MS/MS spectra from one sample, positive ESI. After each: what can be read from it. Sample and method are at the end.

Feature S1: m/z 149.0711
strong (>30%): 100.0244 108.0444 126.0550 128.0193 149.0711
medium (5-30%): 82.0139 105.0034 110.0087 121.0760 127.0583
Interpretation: Tentative composition C8H9N2O+. Some main peaks are unassigned, so the spectrum may be mixed. Observed at 306 s.

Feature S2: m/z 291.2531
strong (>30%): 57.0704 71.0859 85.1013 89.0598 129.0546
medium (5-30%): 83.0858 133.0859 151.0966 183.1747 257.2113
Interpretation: [M+H]+ of C16H34O4; a weak lead is 2-[2-(2-decoxyethoxy)ethoxy]ethanol, CCCCCCCCCCOCCOCCOCCO or something close to it. Likely class: Organooxygen compounds. Confidence 0.66. Observed at 312 s.
Structure candidates for C16H34O4 [M+H]+, most likely first: 2-[2-(2-decoxyethoxy)ethoxy]ethanol, CCCCCCCCCCOCCOCCOCCO, p=0.66 | none of these, p=0.34
Peaks: m/z 57.0704 C4H9+ | m/z 71.0859 C5H11+ | m/z 83.0858 C6H11+ | m/z 85.1013 C6H13+ | m/z 151.0966 C6H15O4+ | m/z 257.2113 C15H29O3+ (CH6O lost)

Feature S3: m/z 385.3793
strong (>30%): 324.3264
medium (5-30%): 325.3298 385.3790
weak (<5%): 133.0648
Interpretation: [M+H]+ of C23H48N2O2; a weak lead is N,N-dimethyl-3-(octadecanoylamino)propan-1-amine oxide, CCCCCCCCCCCCCCCCCC(=O)NCCC[N+](C)(C)[O-] or something close to it. Likely class: Fatty Acyls. Confidence 0.59. Observed at 326 s.
Structure candidates for C23H48N2O2 [M+H]+, most likely first: N,N-dimethyl-3-(octadecanoylamino)propan-1-amine oxide, CCCCCCCCCCCCCCCCCC(=O)NCCC[N+](C)(C)[O-], p=0.59 | CC(C)CCCCCCCCCCCCCCC(=O)NCCC[N+](C)(C)[O-], p=0.05 | none of these, p=0.36
Peaks: m/z 324.3264 C21H42NO+ (C2H7NO lost) | m/z 385.3790 C23H49N2O2+ precursor

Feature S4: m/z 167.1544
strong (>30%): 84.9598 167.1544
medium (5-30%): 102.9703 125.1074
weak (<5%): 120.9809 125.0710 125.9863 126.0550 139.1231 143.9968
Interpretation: Tentative composition C10H19N2+. May be an in-source fragment. Observed at 299 s.

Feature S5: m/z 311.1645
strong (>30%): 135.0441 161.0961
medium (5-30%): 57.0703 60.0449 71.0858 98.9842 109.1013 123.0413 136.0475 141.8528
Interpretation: Tentatively Avobenzone, COc1ccc(C(=O)CC(=O)c2ccc(C(C)(C)C)cc2)cc1 (C20H22O3, [M+H]+). Likely class: Linear 1,3-diarylpropanoids. Confidence 0.59. Observed at 321 s.
Structure candidates for C20H22O3 [M+H]+, most likely first: Avobenzone, COc1ccc(C(=O)CC(=O)c2ccc(C(C)(C)C)cc2)cc1, p=0.59 | none of these, p=0.41
Peaks: m/z 57.0703 C4H9+ | m/z 71.0858 C5H11+ | m/z 109.1013 C8H13+ | m/z 135.0441 C8H7O2+ | m/z 161.0961 C11H13O+

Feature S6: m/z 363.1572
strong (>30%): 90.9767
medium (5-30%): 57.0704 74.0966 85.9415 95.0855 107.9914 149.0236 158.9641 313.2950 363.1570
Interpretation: Tentative composition C18H28KO5+. Another ion of the same compound would help confirm this. Some main peaks are unassigned, so the spectrum may be mixed. Observed at 301 s.

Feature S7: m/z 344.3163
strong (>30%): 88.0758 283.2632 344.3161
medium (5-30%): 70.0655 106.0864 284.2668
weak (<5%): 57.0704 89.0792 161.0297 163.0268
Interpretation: [M+H]+ of C20H41NO3; a weak lead is N,N-bis(2-hydroxyethyl)hexadecanamide, CCCCCCCCCCCCCCCC(=O)N(CCO)CCO or something close to it. Likely class: Fatty Acyls. Confidence 0.65. Observed at 307 s.
Structure candidates for C20H41NO3 [M+H]+, most likely first: N,N-bis(2-hydroxyethyl)hexadecanamide, CCCCCCCCCCCCCCCC(=O)N(CCO)CCO, p=0.65 | 2-(2-hydroxyethylamino)ethyl hexadecanoate, CCCCCCCCCCCCCCCC(=O)OCCNCCO (in silico), p=0.04 | none of these, p=0.31
Peaks: m/z 70.0655 C4H8N+ | m/z 88.0758 C4H10NO+ | m/z 106.0864 C4H12NO2+ | m/z 283.2632 C18H35O2+ (C2H7NO lost) | m/z 344.3161 C20H42NO3+ precursor

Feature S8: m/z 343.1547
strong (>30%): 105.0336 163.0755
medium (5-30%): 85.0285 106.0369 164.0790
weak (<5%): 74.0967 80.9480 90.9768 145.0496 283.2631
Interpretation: Tentatively Di(propylene glycol) dibenzoate, CC(COCC(C)OC(=O)c1ccccc1)OC(=O)c1ccccc1 (C20H22O5, [M+H]+). Likely class: Benzene and substituted derivatives. Confidence 0.60. Observed at 326 s.
Structure candidates for C20H22O5 [M+H]+, most likely first: Di(propylene glycol) dibenzoate, CC(COCC(C)OC(=O)c1ccccc1)OC(=O)c1ccccc1, p=0.60 | 2-(2-benzoyloxypropoxy)propyl benzoate, CC(COC(=O)c1ccccc1)OCC(C)OC(=O)c1ccccc1, p=0.11 | 3-(3-benzoyloxypropoxy)propyl benzoate, O=C(OCCCOCCCOC(=O)c1ccccc1)c1ccccc1, p=0.10 | 2-(1-benzoyloxypropan-2-yloxy)propyl benzoate, CC(COC(=O)c1ccccc1)OC(C)COC(=O)c1ccccc1, p=0.09 | none of these, p=0.10
Peaks: m/z 85.0285 C4H5O2+ | m/z 105.0336 C7H5O+ | m/z 163.0755 C10H11O2+

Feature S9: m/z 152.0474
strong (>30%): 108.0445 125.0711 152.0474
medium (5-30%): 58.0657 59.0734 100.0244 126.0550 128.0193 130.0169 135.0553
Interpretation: Composition C6H11KNO+; not identified further. Another ion of the same compound would help confirm this. Some main peaks are unassigned, so the spectrum may be mixed. Observed at 323 s.

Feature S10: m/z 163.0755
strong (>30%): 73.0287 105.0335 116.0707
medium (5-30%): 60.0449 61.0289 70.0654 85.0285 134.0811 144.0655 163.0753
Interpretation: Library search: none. No confident formula. Precursor loses C6H6 to 85.0285. Fragments with one fitting formula: 85.0285 C4H5O2+, 70.0654 C4H8N+. Commonly read as 70.0654 (proline immonium), though other structures fit. Observed at 328 s.

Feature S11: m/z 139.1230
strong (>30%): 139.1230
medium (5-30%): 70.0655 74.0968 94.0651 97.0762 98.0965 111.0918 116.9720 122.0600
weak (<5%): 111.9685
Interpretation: Tentative composition C8H15N2+. Confidence 0.88. Observed at 322 s.
Peaks: m/z 70.0655 C4H8N+ (C4H7N lost) | m/z 74.0968 C4H12N+ (C4H3N lost) | m/z 94.0651 C6H8N+ (C2H7N lost) | m/z 97.0762 C5H9N2+ (C3H6 lost) | m/z 98.0965 C6H12N+ (C2H3N lost) | m/z 111.0918 C6H11N2+ (C2H4 lost) | m/z 139.1230 C8H15N2+ precursor

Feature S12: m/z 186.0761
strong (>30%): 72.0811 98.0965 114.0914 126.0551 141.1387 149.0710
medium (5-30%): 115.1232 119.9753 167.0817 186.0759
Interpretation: Tentative composition C8H12NO4+. Observed at 293 s.

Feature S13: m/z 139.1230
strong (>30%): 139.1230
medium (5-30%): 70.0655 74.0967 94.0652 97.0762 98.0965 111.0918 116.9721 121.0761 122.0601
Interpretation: Tentative composition C8H15N2+. Confidence 0.88. Observed at 301 s.
Peaks: m/z 70.0655 C4H8N+ (C4H7N lost) | m/z 74.0967 C4H12N+ (C4H3N lost) | m/z 94.0652 C6H8N+ (C2H7N lost) | m/z 97.0762 C5H9N2+ (C3H6 lost) | m/z 98.0965 C6H12N+ (C2H3N lost) | m/z 111.0918 C6H11N2+ (C2H4 lost) | m/z 139.1230 C8H15N2+ precursor

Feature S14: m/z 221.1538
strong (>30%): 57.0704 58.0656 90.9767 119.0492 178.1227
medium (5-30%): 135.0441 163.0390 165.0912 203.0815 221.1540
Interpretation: Likely 2,6-Di-tert-butyl-1,4-benzoquinone, CC(C)(C)C1=CC(=O)C=C(C(C)(C)C)C1=O (C14H20O2, [M+H]+). Confidence 0.81. Observed at 306 s.
Structure candidates for C14H20O2 [M+H]+, most likely first: 2,6-Di-tert-butyl-1,4-benzoquinone, CC(C)(C)C1=CC(=O)C=C(C(C)(C)C)C1=O, p=0.81 | CC(C)(C)C1=CC(=O)C(C(C)(C)C)=CC1=O, p=0.07 | none of these, p=0.12
Peaks: m/z 57.0704 C4H9+ (piece *C(C)(C)C) | m/z 119.0492 C8H7O+ | m/z 135.0441 C8H7O2+ (C6H14 lost) | m/z 165.0912 C10H13O2+ (piece *C1=CC(=O)C=C(C(C)(C)C)C1=O) | m/z 221.1540 C14H21O2+ precursor

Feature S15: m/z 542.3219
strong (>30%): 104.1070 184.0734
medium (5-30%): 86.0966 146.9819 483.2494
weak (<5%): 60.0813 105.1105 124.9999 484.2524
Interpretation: Probably LPC 20:5, C28H48NO7P, as [M+H]+. Confidence 0.78. Observed at 296 s.
Peaks: m/z 86.0966 C5H12N+ | m/z 104.1070 C5H14NO+ | m/z 184.0734 C5H15NO4P+

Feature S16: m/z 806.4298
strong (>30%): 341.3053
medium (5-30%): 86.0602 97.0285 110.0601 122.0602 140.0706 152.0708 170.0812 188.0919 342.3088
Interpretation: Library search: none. No confident formula. Fragments with one fitting formula: 170.0812 C8H12NO3+, 152.0708 C8H10NO2+, 140.0706 C7H10NO2+, 122.0602 C7H8NO+, 110.0601 C6H8NO+, 97.0285 C5H5O2+, 86.0602 C4H8NO+. Observed at 308 s.

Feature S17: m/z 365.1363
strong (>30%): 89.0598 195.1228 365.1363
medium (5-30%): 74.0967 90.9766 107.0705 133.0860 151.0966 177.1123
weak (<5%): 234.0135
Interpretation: Tentative composition C20H22NaO5+. Confidence 0.51. Observed at 325 s.
Peaks: m/z 107.0705 C4H11O3+ | m/z 151.0966 C6H15O4+ | m/z 365.1363 C20H22NaO5+ precursor

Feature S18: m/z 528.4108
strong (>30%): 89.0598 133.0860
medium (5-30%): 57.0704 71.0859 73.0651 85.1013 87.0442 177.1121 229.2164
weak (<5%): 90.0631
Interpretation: [M+NH4]+ of C26H54O9; a weak lead is CCCCCCCCCCOCCOCCOCCOCCOCCOCCOCCOCCO or something close to it. Likely class: Organooxygen compounds. Confidence 0.70. Observed at 308 s.
Structure candidates for C26H54O9 [M+NH4]+, most likely first: CCCCCCCCCCOCCOCCOCCOCCOCCOCCOCCOCCO, p=0.70 | none of these, p=0.30
Peaks: m/z 57.0704 C4H9+ | m/z 71.0859 C5H11+ | m/z 73.0651 C4H9O+ | m/z 85.1013 C6H13+ | m/z 87.0442 C4H7O2+ | m/z 89.0598 C4H9O2+ | m/z 133.0860 C6H13O3+ | m/z 177.1121 C8H17O4+ | m/z 229.2164 C14H29O2+

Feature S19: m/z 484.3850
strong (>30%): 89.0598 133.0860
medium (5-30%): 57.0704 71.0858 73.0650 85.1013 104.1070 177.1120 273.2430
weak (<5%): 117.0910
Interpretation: [M+NH4]+ of C24H50O8; a weak lead is CCCCCCCCCCOCCOCCOCCOCCOCCOCCOCCO or something close to it. Likely class: Organooxygen compounds. Confidence 0.66. Observed at 310 s.
Structure candidates for C24H50O8 [M+NH4]+, most likely first: CCCCCCCCCCOCCOCCOCCOCCOCCOCCOCCO, p=0.66 | none of these, p=0.34
Peaks: m/z 57.0704 C4H9+ | m/z 71.0858 C5H11+ | m/z 73.0650 C4H9O+ | m/z 85.1013 C6H13+ | m/z 89.0598 C4H9O2+ | m/z 117.0910 C6H13O2+ | m/z 133.0860 C6H13O3+ | m/z 177.1120 C8H17O4+

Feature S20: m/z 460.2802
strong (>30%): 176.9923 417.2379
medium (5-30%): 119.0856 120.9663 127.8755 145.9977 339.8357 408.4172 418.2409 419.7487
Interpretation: Tentatively the lipid LPE O-16:1 (C21H44NO6P, [M+Na]+). Confidence 0.52. Observed at 309 s.
Peaks: m/z 119.0856 C9H11+ | m/z 145.9977 C2H6NNaO3P+ | m/z 176.9923 C3H7NaO5P+ | m/z 417.2379 C19H39NaO6P+ (C2H5N lost)

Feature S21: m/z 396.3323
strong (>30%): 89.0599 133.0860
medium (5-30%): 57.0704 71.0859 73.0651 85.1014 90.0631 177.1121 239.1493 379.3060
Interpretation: [M+NH4]+ of C20H42O6; a weak lead is 2-[2-[2-[2-(2-decoxyethoxy)ethoxy]ethoxy]ethoxy]ethanol, CCCCCCCCCCOCCOCCOCCOCCOCCO or something close to it. Likely class: Organooxygen compounds. Confidence 0.53. Observed at 311 s.
Structure candidates for C20H42O6 [M+NH4]+, most likely first: 2-[2-[2-[2-(2-decoxyethoxy)ethoxy]ethoxy]ethoxy]ethanol, CCCCCCCCCCOCCOCCOCCOCCOCCO, p=0.53 | CCCCC(C)CCCCOCCOCCOCCOCCOCCO, p=0.06 | CCCCCCC(C)CCOCCOCCOCCOCCOCCO, p=0.05 | CC(C)CCCCCCCOCCOCCOCCOCCOCCO, p=0.04 | CCCCCC(C)CCCOCCOCCOCCOCCOCCO, p=0.04 | none of these, p=0.28
Peaks: m/z 57.0704 C4H9+ | m/z 71.0859 C5H11+ | m/z 73.0651 C4H9O+ | m/z 85.1014 C6H13+ | m/z 89.0599 C4H9O2+ | m/z 133.0860 C6H13O3+ | m/z 177.1121 C8H17O4+ | m/z 239.1493 C10H23O6+ | m/z 379.3060 C20H43O6+ (NH3 lost)

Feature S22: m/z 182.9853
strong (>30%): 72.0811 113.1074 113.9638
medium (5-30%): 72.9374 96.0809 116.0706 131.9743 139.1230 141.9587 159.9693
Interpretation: Reads as inorganic or metal-containing ion. Confidence 0.80. Observed at 296 s.

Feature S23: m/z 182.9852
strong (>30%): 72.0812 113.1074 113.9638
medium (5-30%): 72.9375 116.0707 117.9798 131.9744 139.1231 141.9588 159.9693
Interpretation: Reads as inorganic or metal-containing ion. Confidence 0.80. Observed at 323 s.

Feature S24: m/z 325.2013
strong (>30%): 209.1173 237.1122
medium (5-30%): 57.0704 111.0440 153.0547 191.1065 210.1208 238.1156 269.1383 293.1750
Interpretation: Ion C18H29O5+, likely [M+H]+ of C18H28O5; structure open. Confidence 0.82. Observed at 298 s.
Peaks: m/z 57.0704 C4H9+ | m/z 111.0440 C6H7O2+ | m/z 153.0547 C8H9O3+ | m/z 191.1065 C12H15O2+ | m/z 209.1173 C12H17O3+ | m/z 237.1122 C13H17O4+ (C5H12O lost) | m/z 269.1383 C14H21O5+ (C4H8 lost) | m/z 293.1750 C17H25O4+ (CH4O lost)

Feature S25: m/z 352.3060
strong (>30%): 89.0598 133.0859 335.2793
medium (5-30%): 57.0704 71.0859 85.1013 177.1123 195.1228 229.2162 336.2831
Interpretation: [M+NH4]+ of C18H38O5; a weak lead is 2-[2-[2-(2-decoxyethoxy)ethoxy]ethoxy]ethanol, CCCCCCCCCCOCCOCCOCCOCCO or something close to it. Likely class: Organooxygen compounds. Confidence 0.61. Observed at 312 s.
Structure candidates for C18H38O5 [M+NH4]+, most likely first: 2-[2-[2-(2-decoxyethoxy)ethoxy]ethoxy]ethanol, CCCCCCCCCCOCCOCCOCCOCCO, p=0.61 | 2-[2-[2-[2-(8-methylnonoxy)ethoxy]ethoxy]ethoxy]ethanol, CC(C)CCCCCCCOCCOCCOCCOCCO, p=0.07 | none of these, p=0.32
Peaks: m/z 57.0704 C4H9+ | m/z 71.0859 C5H11+ | m/z 85.1013 C6H13+ | m/z 195.1228 C8H19O5+ | m/z 335.2793 C18H39O5+ (NH3 lost)

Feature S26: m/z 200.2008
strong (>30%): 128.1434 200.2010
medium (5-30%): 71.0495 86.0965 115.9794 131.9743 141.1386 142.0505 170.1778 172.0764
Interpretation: Ion C12H26NO+, likely [M+H]+ of C12H25NO; structure open. Confidence 0.71. Observed at 298 s.
Peaks: m/z 71.0495 C4H7O+ | m/z 86.0965 C5H12N+ | m/z 128.1434 C8H18N+ (C4H8O lost) | m/z 200.2010 C12H26NO+ precursor

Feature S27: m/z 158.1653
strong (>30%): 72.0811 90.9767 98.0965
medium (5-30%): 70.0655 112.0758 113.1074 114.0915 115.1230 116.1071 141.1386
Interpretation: Ion C8H20N3+, likely [M+H]+ of C8H19N3; structure open. Confidence 0.84. Observed at 318 s.
Peaks: m/z 70.0655 C4H8N+ (C4H12N2 lost) | m/z 72.0811 C4H10N+ (C4H10N2 lost) | m/z 98.0965 C6H12N+ (C2H8N2 lost) | m/z 113.1074 C6H13N2+ (C2H7N lost) | m/z 115.1230 C6H15N2+ (C2H5N lost) | m/z 141.1386 C8H17N2+ (NH3 lost)

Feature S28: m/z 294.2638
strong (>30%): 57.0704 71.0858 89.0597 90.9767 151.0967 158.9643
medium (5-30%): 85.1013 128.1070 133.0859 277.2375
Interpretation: Ion C15H36NO4+, likely [M+NH4]+ of C15H32O4; structure open. Confidence 0.95. Observed at 292 s.
Structure candidates for C15H32O4 [M+NH4]+, most likely first: 2-[2-(2-nonoxyethoxy)ethoxy]ethanol, CCCCCCCCCOCCOCCOCCO, p=0.49 | 2-[2-[2-(7-methyloctoxy)ethoxy]ethoxy]ethanol, CC(C)CCCCCCOCCOCCOCCO, p=0.04 | 2-[2-[2-(6-methyloctoxy)ethoxy]ethoxy]ethanol, CCC(C)CCCCCOCCOCCOCCO, p=0.04 | none of these, p=0.43
Peaks: m/z 57.0704 C4H9+ | m/z 71.0858 C5H11+ | m/z 85.1013 C6H13+ | m/z 151.0967 C6H15O4+ | m/z 277.2375 C15H33O4+ (NH3 lost)

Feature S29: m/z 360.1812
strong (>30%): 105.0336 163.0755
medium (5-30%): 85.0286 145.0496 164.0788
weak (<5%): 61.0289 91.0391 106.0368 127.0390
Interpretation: Tentatively Di(propylene glycol) dibenzoate, CC(COCC(C)OC(=O)c1ccccc1)OC(=O)c1ccccc1 (C20H22O5, [M+NH4]+). Likely class: Benzene and substituted derivatives. Confidence 0.62. Observed at 324 s.
Structure candidates for C20H22O5 [M+NH4]+, most likely first: Di(propylene glycol) dibenzoate, CC(COCC(C)OC(=O)c1ccccc1)OC(=O)c1ccccc1, p=0.62 | 2-(2-benzoyloxypropoxy)propyl benzoate, CC(COC(=O)c1ccccc1)OCC(C)OC(=O)c1ccccc1, p=0.14 | 2-(1-benzoyloxypropan-2-yloxy)propyl benzoate, CC(COC(=O)c1ccccc1)OC(C)COC(=O)c1ccccc1, p=0.06 | 3-(3-benzoyloxypropoxy)propyl benzoate, O=C(OCCCOCCCOC(=O)c1ccccc1)c1ccccc1, p=0.04 | none of these, p=0.14
Peaks: m/z 85.0286 C4H5O2+ | m/z 91.0391 C3H7O3+ | m/z 105.0336 C7H5O+ | m/z 127.0390 C6H7O3+ | m/z 145.0496 C6H9O4+ | m/z 163.0755 C10H11O2+

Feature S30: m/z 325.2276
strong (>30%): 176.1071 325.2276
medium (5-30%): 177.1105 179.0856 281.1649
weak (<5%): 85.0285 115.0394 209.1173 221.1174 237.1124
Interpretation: Composition C21H29N2O+; not identified further. Likely class: Benzene and substituted derivatives. A better scan would help confirm this. Confidence 0.98. Observed at 318 s.
Peaks: m/z 176.1071 C11H14NO+ | m/z 179.0856 C14H11+ | m/z 281.1649 C18H21N2O+ (C3H8 lost) | m/z 325.2276 C21H29N2O+ precursor

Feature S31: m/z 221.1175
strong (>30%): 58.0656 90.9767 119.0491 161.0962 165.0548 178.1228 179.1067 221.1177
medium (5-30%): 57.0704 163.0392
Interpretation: Ion C13H17O3+, likely [M+H]+ of C13H16O3; structure open. Confidence 0.79. Observed at 319 s.
Structure candidates for C13H16O3 [M+H]+, most likely first: 1-(5-Acetyl-2-hydroxyphenyl)-3-methylbutan-1-one, CC(=O)c1ccc(O)c(C(=O)CC(C)C)c1, p=0.11 | 7-tert-butyl-1-oxaspiro[4.5]deca-6,9-diene-2,8-dione, CC(C)(C)C1=CC2(C=CC1=O)CCC(=O)O2, p=0.03 | none of these, p=0.86
Peaks: m/z 57.0704 C4H9+ | m/z 119.0491 C8H7O+ | m/z 161.0962 C11H13O+ (C2H4O2 lost) | m/z 163.0392 C9H7O3+ (C4H10 lost) | m/z 165.0548 C9H9O3+ (C4H8 lost) | m/z 179.1067 C11H15O2+ (C2H2O lost) | m/z 221.1177 C13H17O3+ precursor

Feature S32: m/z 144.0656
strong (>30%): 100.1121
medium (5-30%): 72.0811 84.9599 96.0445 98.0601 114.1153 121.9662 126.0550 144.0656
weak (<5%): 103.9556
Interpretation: Composition C6H10NO3+; not identified further. Another ion of the same compound would help confirm this. Some main peaks are unassigned, so the spectrum may be mixed. Observed at 314 s.

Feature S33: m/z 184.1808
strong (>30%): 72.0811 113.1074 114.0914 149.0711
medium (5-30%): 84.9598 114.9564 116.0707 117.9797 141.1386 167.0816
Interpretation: Tentative composition C10H22N3+. Some main peaks are unassigned, so the spectrum may be mixed. Observed at 292 s.

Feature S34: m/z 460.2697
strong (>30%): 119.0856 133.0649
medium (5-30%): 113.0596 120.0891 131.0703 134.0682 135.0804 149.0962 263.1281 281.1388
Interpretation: Ion C26H38NO6+, likely [M+NH4]+ of C26H34O6; structure open. Confidence 0.80. Observed at 297 s.
Peaks: m/z 113.0596 C6H9O2+ | m/z 119.0856 C9H11+ | m/z 131.0703 C6H11O3+ | m/z 133.0649 C9H9O+ | m/z 135.0804 C9H11O+ | m/z 149.0962 C10H13O+ | m/z 263.1281 C15H19O4+ | m/z 281.1388 C15H21O5+

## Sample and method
Organism or sample type: Homo sapiens
Acquired on: Q Exactive
Study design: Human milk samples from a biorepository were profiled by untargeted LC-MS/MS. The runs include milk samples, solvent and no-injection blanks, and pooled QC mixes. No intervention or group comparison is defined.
Material: human milk
Keywords: Human milk, Breastmilk
